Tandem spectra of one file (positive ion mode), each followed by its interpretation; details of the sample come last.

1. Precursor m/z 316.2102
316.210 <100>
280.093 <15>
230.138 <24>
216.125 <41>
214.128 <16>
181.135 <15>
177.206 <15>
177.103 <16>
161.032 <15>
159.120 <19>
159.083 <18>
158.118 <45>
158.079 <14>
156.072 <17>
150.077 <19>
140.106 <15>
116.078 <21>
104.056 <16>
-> Ion formula probably C16H30NO5+. This scan alone may not settle the call. Much of the strong signal is not assigned to this ion. Eluted at 2.0 min.

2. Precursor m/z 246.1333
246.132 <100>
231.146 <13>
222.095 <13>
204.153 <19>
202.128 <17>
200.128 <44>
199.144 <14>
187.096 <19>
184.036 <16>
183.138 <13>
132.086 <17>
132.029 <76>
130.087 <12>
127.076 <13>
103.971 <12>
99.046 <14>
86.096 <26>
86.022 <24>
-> Ion formula probably C11H20NO5+. Eluted at 2.0 min.
Peak formulas, by exact mass: 86.022 C3H4NO2+; 86.096 C5H12N+; 99.046 C5H7O2+; 127.076 C7H11O2+; 130.087 C6H12NO2+; 132.029 C4H6NO4+; 187.096 C9H15O4+; 200.128 C10H18NO3+; 246.132 C11H20NO5+ precursor

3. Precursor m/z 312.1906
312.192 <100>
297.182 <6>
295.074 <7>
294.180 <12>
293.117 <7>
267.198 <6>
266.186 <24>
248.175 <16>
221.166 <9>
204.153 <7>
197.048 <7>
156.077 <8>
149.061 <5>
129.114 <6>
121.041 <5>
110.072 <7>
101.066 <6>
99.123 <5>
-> Losses from the precursor: H2O to 294.180, CH2O2 to 266.186, CH2O2 + H2O to 248.175. Tentative formulas, best first: C15H26N3O4+ (64% of fragment height). If right, neutral C15H25N3O4, [M+H]+. Under C15H26N3O4+: assigned ions: 294.180 C15H24N3O3+, 266.186 C14H24N3O2+, 248.175 C14H22N3O+, 221.166 C13H21N2O+, 156.077 C6H10N3O2+, 149.061 C9H9O2+, 121.041 C6H5N2O+, 110.072 C5H8N3+. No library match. Eluted at 2.0 min.

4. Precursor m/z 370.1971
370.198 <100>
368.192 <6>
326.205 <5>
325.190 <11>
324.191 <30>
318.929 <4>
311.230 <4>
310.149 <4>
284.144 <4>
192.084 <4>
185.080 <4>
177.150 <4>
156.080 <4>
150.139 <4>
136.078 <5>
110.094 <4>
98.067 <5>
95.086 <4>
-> Losses from the precursor: CH2O2 to 324.191. By mass alone: 95.086 C7H11+. No confident formula. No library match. Eluted at 2.2 min.

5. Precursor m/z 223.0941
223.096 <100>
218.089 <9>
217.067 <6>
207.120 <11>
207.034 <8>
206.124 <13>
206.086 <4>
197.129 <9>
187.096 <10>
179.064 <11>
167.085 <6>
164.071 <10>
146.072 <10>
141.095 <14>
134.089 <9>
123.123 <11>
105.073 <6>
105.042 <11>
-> Ion formula probably C10H16NaO4+. This scan alone may not settle the call. Eluted at 2.0 min.

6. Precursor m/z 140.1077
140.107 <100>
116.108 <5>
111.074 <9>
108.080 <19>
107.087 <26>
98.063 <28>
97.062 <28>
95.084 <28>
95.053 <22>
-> Ion formula probably C8H14NO+. Eluted at 1.8 min.

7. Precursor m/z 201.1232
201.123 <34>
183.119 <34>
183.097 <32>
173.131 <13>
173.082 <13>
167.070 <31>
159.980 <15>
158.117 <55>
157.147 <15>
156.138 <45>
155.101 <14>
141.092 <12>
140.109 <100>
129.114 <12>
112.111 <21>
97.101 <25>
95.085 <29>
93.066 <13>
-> C9H17N2O3+; most likely C9H16N2O3 as [M+H]+. No structure assigned. This scan alone may not settle the call. Eluted at 2.1 min.
Peak formulas, by exact mass: 93.066 C2H9N2O2+; 95.085 C7H11+; 97.101 C7H13+; 112.111 C7H14N+; 140.109 C8H14NO+; 141.092 C8H13O2+; 158.117 C8H16NO2+; 201.123 C9H17N2O3+ precursor

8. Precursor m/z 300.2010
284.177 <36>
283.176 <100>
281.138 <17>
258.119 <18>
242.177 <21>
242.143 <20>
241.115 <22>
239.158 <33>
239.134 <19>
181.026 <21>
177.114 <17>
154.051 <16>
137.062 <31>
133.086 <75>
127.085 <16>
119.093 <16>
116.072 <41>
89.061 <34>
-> Ion formula C12H30NO7+; adduct and structure open. This scan alone may not settle the call. Eluted at 2.1 min.

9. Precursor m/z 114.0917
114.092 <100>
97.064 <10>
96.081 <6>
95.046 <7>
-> Tentatively Caprolactam, OC1=NCCCCC1 (C6H11NO, [M+H]+). Eluted at 1.8 min.
Structure candidates for C6H11NO [M+H]+, most likely first: Caprolactam, OC1=NCCCCC1 (0.55); Cyclohexanone oxime, ON=C1CCCCC1 (0.05); 4-iminocyclohexan-1-ol, N=C1CCC(O)CC1 (0.04); not listed (0.36)
Peak formulas, by exact mass: 96.081 C6H10N+; 97.064 C6H9O+; 114.092 C6H12NO+ precursor

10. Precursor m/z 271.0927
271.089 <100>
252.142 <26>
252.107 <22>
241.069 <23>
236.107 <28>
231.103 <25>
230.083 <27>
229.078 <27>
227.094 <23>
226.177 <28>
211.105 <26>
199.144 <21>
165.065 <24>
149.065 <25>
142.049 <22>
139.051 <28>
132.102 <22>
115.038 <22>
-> Ion formula probably C11H15N2O6+. This scan alone may not settle the call. Much of the strong signal is not assigned to this ion. Eluted at 2.0 min.

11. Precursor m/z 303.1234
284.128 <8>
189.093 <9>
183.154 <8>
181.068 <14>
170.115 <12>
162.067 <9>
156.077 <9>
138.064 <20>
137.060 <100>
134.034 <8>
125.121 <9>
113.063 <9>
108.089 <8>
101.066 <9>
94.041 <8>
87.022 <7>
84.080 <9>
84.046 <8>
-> Ion formula probably C17H19O5+. Eluted at 2.2 min.
Peak formulas, by exact mass: 137.060 C8H9O2+; 189.093 C12H13O2+

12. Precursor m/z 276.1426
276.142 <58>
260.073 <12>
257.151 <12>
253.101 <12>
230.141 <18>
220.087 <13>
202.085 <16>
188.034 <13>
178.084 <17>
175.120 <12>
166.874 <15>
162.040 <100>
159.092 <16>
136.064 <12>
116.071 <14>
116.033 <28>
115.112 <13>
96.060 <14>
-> By mass alone: 116.071 C5H10NO2+, 116.033 C4H6NO3+. No confident formula. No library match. Eluted at 1.9 min.

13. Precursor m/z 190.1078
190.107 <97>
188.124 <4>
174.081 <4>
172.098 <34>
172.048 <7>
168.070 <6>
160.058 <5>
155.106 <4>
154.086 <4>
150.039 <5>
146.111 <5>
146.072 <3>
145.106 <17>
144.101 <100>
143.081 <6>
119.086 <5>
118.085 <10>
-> Ion formula C8H16NO4+; adduct and structure open. This scan alone may not settle the call. Eluted at 2.0 min.
Peak formulas, by exact mass: 118.085 C5H12NO2+; 144.101 C7H14NO2+; 172.098 C8H14NO3+; 190.107 C8H16NO4+ precursor

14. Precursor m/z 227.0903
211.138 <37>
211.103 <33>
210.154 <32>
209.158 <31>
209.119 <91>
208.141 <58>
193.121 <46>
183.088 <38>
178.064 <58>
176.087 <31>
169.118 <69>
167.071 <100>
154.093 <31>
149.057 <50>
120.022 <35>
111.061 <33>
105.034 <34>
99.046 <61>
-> Losses from the precursor: C2H4O2 to 167.071. By mass alone: 99.046 C5H7O2+. No confident formula. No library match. Eluted at 2.3 min.

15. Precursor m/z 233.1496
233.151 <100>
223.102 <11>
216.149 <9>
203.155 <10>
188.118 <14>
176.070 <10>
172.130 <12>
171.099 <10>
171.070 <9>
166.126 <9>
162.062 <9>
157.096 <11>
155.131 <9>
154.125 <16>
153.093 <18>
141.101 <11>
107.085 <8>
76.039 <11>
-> By mass alone: 76.039 C2H6NO2+. No confident formula. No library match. Eluted at 2.1 min.

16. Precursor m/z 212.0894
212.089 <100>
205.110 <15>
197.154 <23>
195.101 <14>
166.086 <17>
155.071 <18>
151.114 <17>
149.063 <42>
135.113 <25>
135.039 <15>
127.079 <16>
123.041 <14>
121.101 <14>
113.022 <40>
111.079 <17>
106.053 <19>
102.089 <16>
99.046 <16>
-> Ion formula C8H15NNaO4+; adduct and structure open. This ion alone may not settle the call. Eluted at 2.0 min.

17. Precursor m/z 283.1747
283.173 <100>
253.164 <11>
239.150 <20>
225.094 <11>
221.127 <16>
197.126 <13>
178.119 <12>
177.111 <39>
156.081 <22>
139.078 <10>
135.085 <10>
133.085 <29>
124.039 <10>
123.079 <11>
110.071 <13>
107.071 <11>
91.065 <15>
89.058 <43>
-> Tentatively Hexaethylene glycol, OCCOCCOCCOCCOCCOCCO (C12H26O7, [M+H]+). Eluted at 2.1 min.

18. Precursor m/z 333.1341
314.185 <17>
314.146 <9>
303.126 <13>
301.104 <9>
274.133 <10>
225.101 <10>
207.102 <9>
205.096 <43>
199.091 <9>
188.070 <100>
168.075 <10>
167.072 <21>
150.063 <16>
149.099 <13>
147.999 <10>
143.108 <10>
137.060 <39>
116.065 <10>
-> Ion formula probably C18H21O6+. This scan alone may not settle the call. Eluted at 2.3 min.
Structure candidates for C18H20O6 [M+H]+, most likely first: 5,7,4'-Tri-O-methylcatechin, COc1cc(OC)c2c(c1)OC(c1ccc(OC)c(O)c1)C(O)C2 (0.07); Epicatechin 5,7,3'-trimethyl ether, COc1cc(OC)c2c(c1)OC(c1ccc(O)c(OC)c1)C(O)C2 (0.05); COc1ccc(C2COc3c(ccc(O)c3OC)C2)c(O)c1OC (0.03); not listed (0.85)
Peak formulas, by exact mass: 137.060 C8H9O2+; 143.108 C8H15O2+; 301.104 C17H17O5+; 303.126 C17H19O5+

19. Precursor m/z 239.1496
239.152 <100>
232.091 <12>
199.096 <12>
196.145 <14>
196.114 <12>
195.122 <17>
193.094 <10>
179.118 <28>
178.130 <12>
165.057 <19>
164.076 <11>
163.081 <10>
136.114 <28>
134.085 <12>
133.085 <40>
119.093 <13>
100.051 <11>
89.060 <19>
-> Ion formula probably C10H23O6+. The call may need more than this one scan. Eluted at 1.8 min.

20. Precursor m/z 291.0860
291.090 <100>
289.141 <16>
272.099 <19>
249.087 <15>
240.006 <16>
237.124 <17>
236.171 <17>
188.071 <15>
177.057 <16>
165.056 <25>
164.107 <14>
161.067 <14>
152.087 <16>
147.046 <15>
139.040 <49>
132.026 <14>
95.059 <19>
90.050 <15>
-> Ion formula C15H15O6+; adduct and structure open. This scan alone may not settle the call. Much of the strong signal is not assigned to this ion. Eluted at 1.9 min.

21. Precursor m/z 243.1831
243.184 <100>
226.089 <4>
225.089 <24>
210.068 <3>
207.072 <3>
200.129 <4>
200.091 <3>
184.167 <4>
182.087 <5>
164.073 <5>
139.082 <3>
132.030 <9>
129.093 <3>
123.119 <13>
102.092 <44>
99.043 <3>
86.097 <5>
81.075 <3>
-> By mass alone: 86.097 C5H12N+. No confident formula. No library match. Eluted at 2.1 min.

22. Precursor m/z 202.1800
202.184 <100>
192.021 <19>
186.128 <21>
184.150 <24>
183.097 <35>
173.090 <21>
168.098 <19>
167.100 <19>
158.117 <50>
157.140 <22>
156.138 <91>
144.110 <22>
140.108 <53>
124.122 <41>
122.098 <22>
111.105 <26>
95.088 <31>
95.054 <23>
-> Losses from the precursor: C2H6O to 156.138. Tentative formulas, best first: C11H24NO2+ (40% of fragment height). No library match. Eluted at 2.1 min.

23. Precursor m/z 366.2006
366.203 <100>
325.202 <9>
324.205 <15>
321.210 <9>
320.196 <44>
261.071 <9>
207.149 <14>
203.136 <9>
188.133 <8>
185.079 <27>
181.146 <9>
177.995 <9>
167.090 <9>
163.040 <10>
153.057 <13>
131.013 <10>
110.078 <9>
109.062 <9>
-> Losses from the precursor: CH2O2 to 320.196. Tentative formulas, best first: C18H28N3O5+ (78% of fragment height). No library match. Eluted at 2.2 min.

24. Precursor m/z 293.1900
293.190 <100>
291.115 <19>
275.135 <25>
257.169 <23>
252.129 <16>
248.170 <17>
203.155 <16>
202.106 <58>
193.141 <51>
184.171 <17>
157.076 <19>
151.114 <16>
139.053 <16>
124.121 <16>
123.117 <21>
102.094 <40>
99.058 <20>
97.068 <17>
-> Losses from the precursor: 2 H2O to 257.169, CH3NO to 248.170. No confident formula. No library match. Eluted at 2.3 min.

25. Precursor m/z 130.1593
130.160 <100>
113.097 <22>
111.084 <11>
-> Ion formula probably C8H20N+. This scan alone may not settle the call. Eluted at 2.0 min.

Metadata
Species: Homo sapiens
Instrument: maXis
Preparation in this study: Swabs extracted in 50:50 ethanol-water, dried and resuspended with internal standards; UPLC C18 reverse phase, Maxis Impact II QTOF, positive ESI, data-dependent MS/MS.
Time: Week 11
Method: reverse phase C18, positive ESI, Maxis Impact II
Clinical group: healthy
Material: skin swab, lower back
Title: Lululemon clothes study
